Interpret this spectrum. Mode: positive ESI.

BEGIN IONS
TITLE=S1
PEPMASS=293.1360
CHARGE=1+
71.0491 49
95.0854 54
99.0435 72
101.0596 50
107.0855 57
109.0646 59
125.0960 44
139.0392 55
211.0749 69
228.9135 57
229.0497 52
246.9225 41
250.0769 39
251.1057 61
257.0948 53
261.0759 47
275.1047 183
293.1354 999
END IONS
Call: Ion C14H22NaO5+, likely [M+Na]+ of C14H22O5; structure open. This scan alone may not settle the call. (p = 0.86). It comes off at 2.6 min.
Peaks: m/z 293.1354 C14H22NaO5+ (precursor) | m/z 139.0392 C7H7O3+ | m/z 125.0960 C8H13O+ | m/z 109.0646 C7H9O+ | m/z 107.0855 C8H11+ | m/z 101.0596 C5H9O2+ | m/z 99.0435 C5H7O2+ | m/z 95.0854 C7H11+ | m/z 71.0491 C4H7O+

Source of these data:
Source given for the study: built environment
Mass spectrometer: Q Exactive
Study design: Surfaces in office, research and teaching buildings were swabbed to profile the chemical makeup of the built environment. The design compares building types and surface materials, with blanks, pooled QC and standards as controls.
Setting: office building
Method: C18 positive ESI Q Exactive Plus
Surface location: door_handle_labOrOffice
Extract: 50% ethanol
Material: linoleum surface swab
Study: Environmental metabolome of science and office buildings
Tags: built environment
MassIVE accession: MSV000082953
